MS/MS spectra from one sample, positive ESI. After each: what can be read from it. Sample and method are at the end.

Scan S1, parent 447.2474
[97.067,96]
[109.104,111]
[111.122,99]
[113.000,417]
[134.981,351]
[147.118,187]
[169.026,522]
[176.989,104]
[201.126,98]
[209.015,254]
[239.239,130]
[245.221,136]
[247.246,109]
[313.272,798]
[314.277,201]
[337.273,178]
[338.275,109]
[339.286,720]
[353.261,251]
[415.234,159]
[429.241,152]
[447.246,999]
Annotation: Tentatively CCCCCCCCCCCCCCCC(=O)OCC(O)COP(=O)(O)OC or a related isomer (C20H41O7P, [M+Na]+). Class: Glycerophospholipids. Another ion of the same compound would help confirm this. Retention 596 s.
Annotated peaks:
m/z 134.981 CH5NaO4P+
m/z 147.118 C11H15+
m/z 239.239 C16H31O+
m/z 313.272 C19H37O3+
m/z 337.273 C19H38NaO3+
m/z 339.286 C19H40NaO3+
m/z 429.241 C20H39NaO6P+ (loss of H2O)
m/z 447.246 precursor

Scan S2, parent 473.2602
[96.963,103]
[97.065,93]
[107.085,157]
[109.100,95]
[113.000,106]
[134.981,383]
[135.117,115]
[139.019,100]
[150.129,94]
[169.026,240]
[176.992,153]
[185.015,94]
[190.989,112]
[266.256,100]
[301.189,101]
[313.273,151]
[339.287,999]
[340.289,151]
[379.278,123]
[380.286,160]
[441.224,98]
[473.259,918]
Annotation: Ion formula probably C22H43NaO7P+. A better scan would help confirm this. Retention 600 s.
Annotated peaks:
m/z 97.065 C6H9O+
m/z 107.085 C8H11+
m/z 134.981 CH5NaO4P+
m/z 135.117 C10H15+
m/z 176.992 C3H7NaO5P+
m/z 301.189 C14H31NaO3P+
m/z 313.273 C19H37O3+
m/z 379.278 C21H40NaO4+ (loss of CH3O3P)
m/z 473.259 precursor
Ranked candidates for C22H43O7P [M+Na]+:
0.29 CCCCCCCCC=CCCCCCCCC(=O)OCC(O)COP(=O)(O)OC
0.03 CCCCCCCCC=CCCCCCCCC(=O)OC(CO)COP(=O)(O)OC
0.68 not listed

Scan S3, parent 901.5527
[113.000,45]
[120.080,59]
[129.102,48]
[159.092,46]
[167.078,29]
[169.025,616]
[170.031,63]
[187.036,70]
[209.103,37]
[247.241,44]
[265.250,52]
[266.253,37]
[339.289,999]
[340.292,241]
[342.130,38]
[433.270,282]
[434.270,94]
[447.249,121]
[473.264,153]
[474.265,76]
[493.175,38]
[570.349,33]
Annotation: Ion formula probably C44H87O14P2+. Another ion of the same compound would help confirm this. Retention 603 s.
Annotated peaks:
m/z 113.000 CH6O4P+
m/z 169.025 C4H10O5P+
m/z 187.036 C4H12O6P+
m/z 247.241 C18H31+
m/z 265.250 C18H33O+
m/z 339.289 C21H39O3+

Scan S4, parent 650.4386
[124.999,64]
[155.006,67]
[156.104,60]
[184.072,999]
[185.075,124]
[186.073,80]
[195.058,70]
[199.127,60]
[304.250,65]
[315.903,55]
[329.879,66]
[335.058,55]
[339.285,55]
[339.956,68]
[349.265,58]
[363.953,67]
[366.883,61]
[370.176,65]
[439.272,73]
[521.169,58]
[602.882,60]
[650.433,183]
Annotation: Likely formula C33H64NO9P ([M+H]+, ion C33H65NO9P+). Retention 605 s.
Annotated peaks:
m/z 124.999 C2H6O4P+
m/z 184.072 C5H15NO4P+
m/z 304.250 C16H34NO4+
m/z 339.285 C21H39O3+
m/z 650.433 precursor

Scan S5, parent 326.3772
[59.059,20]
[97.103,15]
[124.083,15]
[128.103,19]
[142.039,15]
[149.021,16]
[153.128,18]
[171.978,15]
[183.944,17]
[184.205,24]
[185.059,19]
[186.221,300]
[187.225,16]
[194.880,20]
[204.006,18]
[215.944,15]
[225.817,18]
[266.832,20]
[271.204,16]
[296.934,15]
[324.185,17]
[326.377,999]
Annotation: Tentatively Didecyl-dimethylammonium, CCCCCCCCCC[N+](C)(C)CCCCCCCCCC or a related isomer (C22H48N, [M]+). Class: Organonitrogen compounds. Retention 607 s.
Annotated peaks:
m/z 97.103 C7H13+
m/z 184.205 C12H26N+
m/z 186.221 C12H28N+
m/z 326.377 precursor
Ranked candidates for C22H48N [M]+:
0.58 Didecyl-dimethylammonium, CCCCCCCCCC[N+](C)(C)CCCCCCCCCC
0.42 not listed

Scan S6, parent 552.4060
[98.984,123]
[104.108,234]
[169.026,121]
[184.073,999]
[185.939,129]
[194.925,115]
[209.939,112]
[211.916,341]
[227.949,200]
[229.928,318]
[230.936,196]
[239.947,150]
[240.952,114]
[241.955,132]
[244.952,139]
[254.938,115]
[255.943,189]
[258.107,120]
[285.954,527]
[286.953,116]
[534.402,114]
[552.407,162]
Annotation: Ion formula probably C28H59NO7P+. A better scan would help confirm this. Much of the strong signal is not assigned to this ion. Retention 615 s.

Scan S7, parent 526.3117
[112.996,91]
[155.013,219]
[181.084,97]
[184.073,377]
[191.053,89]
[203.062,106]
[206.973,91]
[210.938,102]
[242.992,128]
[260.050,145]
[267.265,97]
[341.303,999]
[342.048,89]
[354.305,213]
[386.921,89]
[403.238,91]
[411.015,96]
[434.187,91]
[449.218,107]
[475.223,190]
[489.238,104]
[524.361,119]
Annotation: Tentatively the lipid LPS 18:0 (C24H48NO9P, [M+H]+). Retention 618 s.
Annotated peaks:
m/z 181.084 C10H13O3+
m/z 184.073 C5H15NO4P+
m/z 191.053 C7H11O6+
m/z 267.265 C18H35O+
m/z 341.303 C21H41O3+

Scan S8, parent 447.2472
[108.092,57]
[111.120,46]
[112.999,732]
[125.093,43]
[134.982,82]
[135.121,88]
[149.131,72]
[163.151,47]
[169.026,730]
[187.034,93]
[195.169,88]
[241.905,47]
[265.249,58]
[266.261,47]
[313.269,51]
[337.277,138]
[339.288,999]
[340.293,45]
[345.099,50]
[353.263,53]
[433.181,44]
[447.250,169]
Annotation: Likely formula C20H41O7P ([M+Na]+, ion C20H41NaO7P+). Another ion of the same compound would help confirm this. Retention 619 s.
Annotated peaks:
m/z 125.093 C6H14NaO+
m/z 265.249 C16H34NaO+
m/z 339.288 C19H40NaO3+
m/z 353.263 C19H38NaO4+ (loss of CH3O3P)
m/z 447.250 precursor

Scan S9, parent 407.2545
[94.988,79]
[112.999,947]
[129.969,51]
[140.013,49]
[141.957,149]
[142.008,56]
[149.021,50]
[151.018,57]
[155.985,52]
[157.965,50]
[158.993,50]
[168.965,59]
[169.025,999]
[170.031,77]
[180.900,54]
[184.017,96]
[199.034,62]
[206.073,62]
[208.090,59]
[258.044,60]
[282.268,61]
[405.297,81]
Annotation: Ion formula probably C20H40O6P+. Another ion of the same compound would help confirm this. Retention 621 s.
Annotated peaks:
m/z 94.988 CH4O3P+
m/z 112.999 CH6O4P+
m/z 169.025 C4H10O5P+
m/z 199.034 C5H12O6P+

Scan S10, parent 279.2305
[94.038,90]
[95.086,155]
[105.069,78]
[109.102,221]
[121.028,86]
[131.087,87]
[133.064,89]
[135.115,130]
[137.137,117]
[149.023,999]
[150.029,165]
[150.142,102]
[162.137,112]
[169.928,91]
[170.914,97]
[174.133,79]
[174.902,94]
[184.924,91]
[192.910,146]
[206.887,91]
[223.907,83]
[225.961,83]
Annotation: Ion formula probably C18H31O2+. A better scan would help confirm this. Much of the strong signal is not assigned to this ion. Retention 626 s.

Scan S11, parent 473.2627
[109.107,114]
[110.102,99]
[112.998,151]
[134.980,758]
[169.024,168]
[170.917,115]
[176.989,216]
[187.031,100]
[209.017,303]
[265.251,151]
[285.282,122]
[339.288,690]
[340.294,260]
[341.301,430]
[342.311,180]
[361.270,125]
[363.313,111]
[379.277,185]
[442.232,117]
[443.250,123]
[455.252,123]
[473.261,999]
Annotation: Ion formula probably C22H43NaO7P+. Retention 637 s.
Annotated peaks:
m/z 134.980 CH5NaO4P+
m/z 285.282 C18H37O2+
m/z 341.301 C21H41O3+
m/z 361.270 C21H38NaO3+
m/z 443.250 C21H41NaO6P+ (loss of CH2O)
m/z 455.252 C22H41NaO6P+ (loss of H2O)
m/z 473.261 precursor
Ranked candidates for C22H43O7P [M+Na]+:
0.23 CCCCCCCCC=CCCCCCCCC(=O)OCC(O)COP(=O)(O)OC
0.07 (2-methoxy-3-phosphonooxypropyl) (Z)-octadec-9-enoate, CCCCCCCCC=CCCCCCCCC(=O)OCC(COP(=O)(O)O)OC
0.05 CCCCCCCCC=CCCCCCCCC(=O)OC(CO)COP(=O)(O)OC
0.65 not listed

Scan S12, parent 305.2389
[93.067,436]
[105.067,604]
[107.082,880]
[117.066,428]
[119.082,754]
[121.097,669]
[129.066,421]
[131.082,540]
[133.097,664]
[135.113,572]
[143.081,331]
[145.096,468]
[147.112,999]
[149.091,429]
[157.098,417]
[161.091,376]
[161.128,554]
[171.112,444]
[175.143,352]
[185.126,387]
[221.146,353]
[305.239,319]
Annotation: No confident formula. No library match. Retention 654 s.

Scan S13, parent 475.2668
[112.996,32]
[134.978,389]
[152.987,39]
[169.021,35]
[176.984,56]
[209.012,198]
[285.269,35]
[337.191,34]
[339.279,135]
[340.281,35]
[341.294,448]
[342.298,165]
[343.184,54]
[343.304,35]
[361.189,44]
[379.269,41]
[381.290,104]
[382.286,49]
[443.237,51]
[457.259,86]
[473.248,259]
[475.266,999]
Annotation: Losses from the precursor: H2O to 457.259, CH4O to 443.237. No confident formula. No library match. Retention 656 s.

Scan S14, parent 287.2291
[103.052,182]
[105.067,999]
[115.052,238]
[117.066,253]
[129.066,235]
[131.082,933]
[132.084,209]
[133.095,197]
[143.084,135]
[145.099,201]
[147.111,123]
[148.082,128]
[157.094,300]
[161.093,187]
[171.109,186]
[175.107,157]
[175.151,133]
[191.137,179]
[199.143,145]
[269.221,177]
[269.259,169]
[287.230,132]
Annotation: Losses from the precursor: H2O to 269.221. By mass alone: 147.111 C6H15N2O2+, 133.095 C5H13N2O2+. No confident formula. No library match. Retention 656 s.

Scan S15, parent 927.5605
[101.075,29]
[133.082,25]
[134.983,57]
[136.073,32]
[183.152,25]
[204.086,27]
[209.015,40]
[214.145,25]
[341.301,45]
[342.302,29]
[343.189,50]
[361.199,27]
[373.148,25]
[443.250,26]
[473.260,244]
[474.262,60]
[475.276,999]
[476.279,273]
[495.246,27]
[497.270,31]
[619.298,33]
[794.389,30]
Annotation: Ion formula probably C44H90NaO14P2+. Another ion of the same compound would help confirm this. Retention 662 s.
Annotated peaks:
m/z 341.301 C21H41O3+

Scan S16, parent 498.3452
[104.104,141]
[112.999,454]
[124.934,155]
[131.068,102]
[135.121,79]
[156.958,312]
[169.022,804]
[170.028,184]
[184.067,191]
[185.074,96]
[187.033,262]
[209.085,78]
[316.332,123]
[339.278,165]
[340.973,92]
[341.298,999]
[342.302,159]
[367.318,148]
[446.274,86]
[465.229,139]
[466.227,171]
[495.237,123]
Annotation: No confident formula. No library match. Retention 662 s.

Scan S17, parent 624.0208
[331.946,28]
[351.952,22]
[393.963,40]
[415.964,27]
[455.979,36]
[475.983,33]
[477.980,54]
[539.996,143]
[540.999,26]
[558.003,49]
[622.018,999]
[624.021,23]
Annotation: Reads as inorganic or metal-containing ion. A better scan would help confirm this. Retention 663 s.

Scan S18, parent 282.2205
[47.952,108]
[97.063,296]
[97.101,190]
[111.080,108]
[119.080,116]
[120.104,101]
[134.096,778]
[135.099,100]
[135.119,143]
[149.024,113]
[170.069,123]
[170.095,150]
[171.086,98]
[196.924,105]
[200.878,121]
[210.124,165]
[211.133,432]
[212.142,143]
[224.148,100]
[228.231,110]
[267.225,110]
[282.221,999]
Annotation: The ion is C20H28N+. A better scan would help confirm this. Retention 687 s.

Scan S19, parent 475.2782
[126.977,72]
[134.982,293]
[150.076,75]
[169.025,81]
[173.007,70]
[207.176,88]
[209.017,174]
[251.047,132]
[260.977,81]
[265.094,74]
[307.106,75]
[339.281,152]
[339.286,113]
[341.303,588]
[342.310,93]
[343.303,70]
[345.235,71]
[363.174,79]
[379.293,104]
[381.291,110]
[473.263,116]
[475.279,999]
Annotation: Ion formula probably C22H45NaO7P+. Retention 689 s.
Annotated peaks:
m/z 207.176 C14H23O+
m/z 209.017 C4H11NaO6P+
m/z 341.303 C21H41O3+
m/z 379.293 C20H44O4P+ (loss of C2HNaO3)
m/z 475.279 precursor
Ranked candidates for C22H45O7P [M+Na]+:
0.40 CCCCCCCCCCCCCCCCCC(=O)OCC(O)COP(=O)(O)OC
0.60 not listed

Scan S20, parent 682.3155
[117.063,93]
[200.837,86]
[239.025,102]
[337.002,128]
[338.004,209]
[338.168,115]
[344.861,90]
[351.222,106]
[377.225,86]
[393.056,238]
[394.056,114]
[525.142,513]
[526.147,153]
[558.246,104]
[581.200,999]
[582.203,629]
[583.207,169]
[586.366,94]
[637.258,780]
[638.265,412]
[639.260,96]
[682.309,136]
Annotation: Losses from the precursor: C2H7N to 637.258. No confident formula. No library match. Retention 706 s.

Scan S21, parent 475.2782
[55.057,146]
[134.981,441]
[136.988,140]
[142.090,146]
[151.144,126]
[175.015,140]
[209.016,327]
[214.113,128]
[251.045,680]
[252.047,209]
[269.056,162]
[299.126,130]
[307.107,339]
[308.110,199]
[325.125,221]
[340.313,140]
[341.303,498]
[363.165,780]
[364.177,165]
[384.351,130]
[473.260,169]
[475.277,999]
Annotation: Ion formula probably C22H45NaO7P+. A better scan would help confirm this. Retention 720 s.

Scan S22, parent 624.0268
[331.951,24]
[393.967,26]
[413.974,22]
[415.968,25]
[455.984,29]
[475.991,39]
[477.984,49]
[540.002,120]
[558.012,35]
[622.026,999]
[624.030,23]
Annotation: Reads as inorganic or metal-containing ion. A better scan would help confirm this. Retention 735 s.

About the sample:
Species: Homo sapiens
MS platform: maXis
Study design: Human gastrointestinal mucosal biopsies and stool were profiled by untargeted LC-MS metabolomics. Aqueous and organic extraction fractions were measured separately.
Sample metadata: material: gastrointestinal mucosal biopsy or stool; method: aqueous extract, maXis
Title: Human dataset
